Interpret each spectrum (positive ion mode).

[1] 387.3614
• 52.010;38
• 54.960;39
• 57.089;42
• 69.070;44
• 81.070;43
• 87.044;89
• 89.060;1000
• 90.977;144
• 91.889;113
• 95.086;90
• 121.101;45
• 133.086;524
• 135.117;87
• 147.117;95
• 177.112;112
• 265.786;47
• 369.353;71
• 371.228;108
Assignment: Low-mass fragments fit 147.117 C11H15+, 135.117 C10H15+, 133.086 C6H13O3+, 95.086 C7H11+, 89.060 C4H9O2+, 87.044 C4H7O2+. Observed at 8.4 min.

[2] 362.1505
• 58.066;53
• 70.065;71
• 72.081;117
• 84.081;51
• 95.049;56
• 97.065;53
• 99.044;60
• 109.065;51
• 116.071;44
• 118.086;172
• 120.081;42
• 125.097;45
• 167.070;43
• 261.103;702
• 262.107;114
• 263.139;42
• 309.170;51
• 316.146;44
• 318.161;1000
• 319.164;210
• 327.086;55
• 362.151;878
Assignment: Tentatively Levofloxacin, CC1COc2c(N3CCN(C)CC3)c(F)cc3c(=O)c(C(=O)O)cn1c23 (C18H20FN3O4, [M+H]+). Observed at 2.6 min.
Chance of each structure for C18H20FN3O4 [M+H]+: Levofloxacin, CC1COc2c(N3CCN(C)CC3)c(F)cc3c(=O)c(C(=O)O)cn1c23, p=0.58; something else, p=0.42
Annotated peaks: 58.066 C3H8N+; 70.065 C4H8N+; 72.081 C4H10N+; 84.081 C5H10N+; 95.049 C6H7O+; 97.065 C6H9O+; 99.044 C5H7O2+; 109.065 C7H9O+; 116.071 C5H10NO2+; 118.086 C5H12NO2+; 120.081 C8H10N+; 125.097 C8H13O+; 167.070 C9H11O3+ (loss of C9H10FN3O); 263.139 C14H19N2O3+ (loss of C4H2FNO); 316.146 C17H19FN3O2+ (loss of CH2O2); 318.161 C17H21FN3O2+ (loss of CO2); 362.151 precursor

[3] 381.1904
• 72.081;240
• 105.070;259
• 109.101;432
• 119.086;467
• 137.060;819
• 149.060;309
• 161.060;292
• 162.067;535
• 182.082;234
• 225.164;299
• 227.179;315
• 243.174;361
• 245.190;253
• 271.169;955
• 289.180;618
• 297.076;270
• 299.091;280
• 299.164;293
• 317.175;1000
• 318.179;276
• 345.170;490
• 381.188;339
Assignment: Precursor loses 2 H2O to 345.170, CH2O2 + H2O to 317.175. Low-mass fragments fit 137.060 C8H9O2+, 119.086 C9H11+, 109.101 C8H13+, 105.070 C8H9+, 72.081 C4H10N+. Observed at 2.5 min.

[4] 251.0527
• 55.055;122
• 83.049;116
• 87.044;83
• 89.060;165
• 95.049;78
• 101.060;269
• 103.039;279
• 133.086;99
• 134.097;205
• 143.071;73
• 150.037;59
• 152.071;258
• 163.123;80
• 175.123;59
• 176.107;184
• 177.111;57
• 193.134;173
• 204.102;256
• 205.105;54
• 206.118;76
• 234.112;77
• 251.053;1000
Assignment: Tentative composition C10H12NaO6+. Observed at 1.1 min.

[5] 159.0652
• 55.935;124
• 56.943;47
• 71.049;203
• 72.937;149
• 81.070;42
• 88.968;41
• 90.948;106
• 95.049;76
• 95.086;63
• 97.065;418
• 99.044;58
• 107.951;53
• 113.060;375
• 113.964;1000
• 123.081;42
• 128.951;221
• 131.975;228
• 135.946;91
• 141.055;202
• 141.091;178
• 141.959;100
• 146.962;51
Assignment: C7H11O4+; most likely C7H10O4 as [M+H]+. No structure assigned. Much of the strong signal is not assigned to this ion. Observed at 0.8 min.

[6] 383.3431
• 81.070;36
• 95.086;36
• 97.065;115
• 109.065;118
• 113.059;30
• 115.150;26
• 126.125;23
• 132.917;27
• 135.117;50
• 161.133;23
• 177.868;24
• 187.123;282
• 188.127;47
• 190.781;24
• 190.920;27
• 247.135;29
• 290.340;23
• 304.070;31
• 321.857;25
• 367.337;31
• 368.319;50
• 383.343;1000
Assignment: Ion formula C26H43N2+; adduct and structure open. This scan alone may not settle the call. Observed at 8.0 min.
Annotated peaks: 81.070 C6H9+; 95.086 C7H11+; 135.117 C10H15+; 161.133 C12H17+; 187.123 C12H15N2+ (loss of C14H28); 368.319 C25H40N2+•; 383.343 precursor

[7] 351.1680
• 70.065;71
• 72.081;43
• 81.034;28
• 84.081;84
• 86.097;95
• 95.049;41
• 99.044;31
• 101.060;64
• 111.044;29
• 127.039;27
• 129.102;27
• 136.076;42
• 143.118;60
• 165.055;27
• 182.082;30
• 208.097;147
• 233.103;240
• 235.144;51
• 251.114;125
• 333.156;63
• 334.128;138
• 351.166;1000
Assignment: Low-mass fragments fit 143.118 C7H15N2O+, 136.076 C8H10NO+, 129.102 C6H13N2O+, 127.039 C6H7O3+, 111.044 C6H7O2+, 101.060 C5H9O2+, 99.044 C5H7O2+, 95.049 C6H7O+, 86.097 C5H12N+, 84.081 C5H10N+, 81.034 C5H5O+, 72.081 C4H10N+, 70.065 C4H8N+. Observed at 2.2 min.

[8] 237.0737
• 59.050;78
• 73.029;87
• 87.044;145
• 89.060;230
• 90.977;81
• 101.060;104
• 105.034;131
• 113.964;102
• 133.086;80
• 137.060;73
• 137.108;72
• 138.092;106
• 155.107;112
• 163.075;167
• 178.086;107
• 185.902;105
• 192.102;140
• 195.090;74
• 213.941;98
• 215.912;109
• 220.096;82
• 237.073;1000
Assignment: Low-mass fragments fit 137.060 C8H9O2+, 133.086 C6H13O3+, 101.060 C5H9O2+, 89.060 C4H9O2+, 87.044 C4H7O2+, 73.029 C3H5O2+, 59.050 C3H7O+. Observed at 1.5 min.

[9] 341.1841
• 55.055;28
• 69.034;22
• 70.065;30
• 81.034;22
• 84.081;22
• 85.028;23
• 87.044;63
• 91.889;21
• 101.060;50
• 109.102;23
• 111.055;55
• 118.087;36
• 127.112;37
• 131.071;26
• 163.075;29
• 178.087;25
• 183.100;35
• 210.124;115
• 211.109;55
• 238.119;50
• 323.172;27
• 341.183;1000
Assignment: Low-mass fragments fit 131.071 C6H11O3+, 127.112 C8H15O+, 118.087 C5H12NO2+, 111.055 C5H7N2O+, 109.102 C8H13+, 101.060 C5H9O2+, 87.044 C4H7O2+, 85.028 C4H5O2+, 84.081 C5H10N+, 81.034 C5H5O+, 70.065 C4H8N+, 69.034 C4H5O+, 55.055 C4H7+. Observed at 0.9 min.

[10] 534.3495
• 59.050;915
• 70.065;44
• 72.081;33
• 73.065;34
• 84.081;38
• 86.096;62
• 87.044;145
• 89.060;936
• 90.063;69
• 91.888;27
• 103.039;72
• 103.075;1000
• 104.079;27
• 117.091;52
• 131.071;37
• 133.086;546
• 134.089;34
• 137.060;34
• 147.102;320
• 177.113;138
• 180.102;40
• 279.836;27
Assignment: [M+NH4]+ of C23H48O12, probably COCCOCCOCCOCCOCCOCCOCCOCCOCCOCCOCCO. Class: Organooxygen compounds. Observed at 2.9 min.
Chance of each structure for C23H48O12 [M+NH4]+: COCCOCCOCCOCCOCCOCCOCCOCCOCCOCCOCCO, p=0.72; something else, p=0.28
Annotated peaks: 59.050 C3H7O+; 87.044 C4H7O2+; 89.060 C4H9O2+; 103.039 C4H7O3+; 103.075 C5H11O2+ (*CCOCCOC); 117.091 C6H13O2+; 133.086 C6H13O3+; 147.102 C7H15O3+ (*CCOCCOCCOC); 177.113 C8H17O4+

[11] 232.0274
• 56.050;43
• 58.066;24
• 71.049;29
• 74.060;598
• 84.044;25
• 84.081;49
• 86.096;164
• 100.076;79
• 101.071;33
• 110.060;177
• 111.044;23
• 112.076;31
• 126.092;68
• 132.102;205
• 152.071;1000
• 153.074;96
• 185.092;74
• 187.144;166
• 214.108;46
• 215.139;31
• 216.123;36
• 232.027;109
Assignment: [M+H]+ of C8H9NO5S, probably Paracetamol sulfate, CC(=O)Nc1ccc(OS(=O)(=O)O)cc1. Class: Organic sulfuric acids and derivatives. Observed at 0.5 min.
Chance of each structure for C8H9NO5S [M+H]+: Paracetamol sulfate, CC(=O)Nc1ccc(OS(=O)(=O)O)cc1, p=0.82; something else, p=0.18
Annotated peaks: 56.050 C3H6N+ (loss of C5H4O5S); 84.081 C5H10N+ (loss of C3O5S); 100.076 C5H10NO+ (loss of C3O4S); 110.060 C6H8NO+ (loss of C2H2O4S); 152.071 C8H10NO2+ (*Oc1ccc(NC(C)=O)cc1); 232.027 precursor

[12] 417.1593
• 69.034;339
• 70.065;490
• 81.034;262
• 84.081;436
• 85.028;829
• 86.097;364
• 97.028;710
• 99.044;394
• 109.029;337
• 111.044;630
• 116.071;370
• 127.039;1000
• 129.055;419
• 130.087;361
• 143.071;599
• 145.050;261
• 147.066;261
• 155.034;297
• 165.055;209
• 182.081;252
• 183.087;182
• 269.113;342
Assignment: Tentative formulas, best first: C20H25N4O4S+ (96% of fragment height). If right, neutral C20H24N4O4S, [M+H]+. Assuming C20H25N4O4S+: fragment formulas: 182.081 C9H12NO3+, 165.055 C9H9O3+, 155.034 C7H7O4+, 147.066 C6H11O4+, 145.050 C6H9O4+, 143.071 C7H11O3+, 130.087 C6H12NO2+, 129.055 C6H9O3+, 127.039 C6H7O3+, 116.071 C5H10NO2+, 111.044 C6H7O2+, 109.029 C6H5O2+, 99.044 C5H7O2+, 97.028 C5H5O2+, 86.097 C5H12N+, 85.028 C4H5O2+, 84.081 C5H10N+, 81.034 C5H5O+, 70.065 C4H8N+, 69.034 C4H5O+. Observed at 0.3 min.

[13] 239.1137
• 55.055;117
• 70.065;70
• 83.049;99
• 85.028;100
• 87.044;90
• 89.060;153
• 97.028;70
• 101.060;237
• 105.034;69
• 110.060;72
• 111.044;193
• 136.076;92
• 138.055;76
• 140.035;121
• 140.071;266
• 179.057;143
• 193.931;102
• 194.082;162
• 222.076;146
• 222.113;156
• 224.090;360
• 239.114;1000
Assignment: Tentative composition C10H15N4O3+. The call may need more than this one scan. Observed at 0.4 min.
Annotated peaks: 55.055 C4H7+ (loss of C6H8N4O3); 70.065 C4H8N+ (loss of C6H7N3O3); 83.049 C5H7O+ (loss of C5H8N4O2); 85.028 C4H5O2+ (loss of C6H10N4O); 87.044 C4H7O2+ (loss of C6H8N4O); 89.060 C4H9O2+ (loss of C6H6N4O); 97.028 C5H5O2+ (loss of C5H10N4O); 101.060 C5H9O2+ (loss of C5H6N4O); 105.034 C7H5O+ (loss of C3H10N4O2); 110.060 C6H8NO+ (loss of C4H7N3O2); 111.044 C6H7O2+ (loss of C4H8N4O); 136.076 C8H10NO+ (loss of C2H5N3O2); 138.055 C7H8NO2+ (loss of C3H7N3O); 140.035 C6H6NO3+ (loss of C4H9N3); 140.071 C7H10NO2+ (loss of C3H5N3O); 179.057 C7H7N4O2+ (loss of C3H8O); 224.090 C9H12N4O3+•; 239.114 precursor

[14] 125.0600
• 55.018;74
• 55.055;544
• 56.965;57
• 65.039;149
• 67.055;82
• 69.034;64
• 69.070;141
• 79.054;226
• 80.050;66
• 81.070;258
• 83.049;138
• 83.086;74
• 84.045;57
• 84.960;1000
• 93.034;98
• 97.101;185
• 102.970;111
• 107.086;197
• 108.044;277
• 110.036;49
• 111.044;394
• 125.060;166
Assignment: Ion formula C7H9O2+; adduct and structure open. Observed at 2.7 min.
Annotated peaks: 55.018 C3H3O+ (loss of C4H6O); 55.055 C4H7+ (loss of C3H2O2); 65.039 C5H5+ (loss of C2H4O2); 67.055 C5H7+ (loss of C2H2O2); 69.034 C4H5O+ (loss of C3H4O); 69.070 C5H9+ (loss of C2O2); 79.054 C6H7+ (loss of CH2O2); 81.070 C6H9+ (loss of CO2); 83.049 C5H7O+ (loss of C2H2O); 93.034 C6H5O+ (loss of CH4O); 111.044 C6H7O2+ (loss of CH2); 125.060 precursor

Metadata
Organism: Homo sapiens
Instrument: Q Exactive
Study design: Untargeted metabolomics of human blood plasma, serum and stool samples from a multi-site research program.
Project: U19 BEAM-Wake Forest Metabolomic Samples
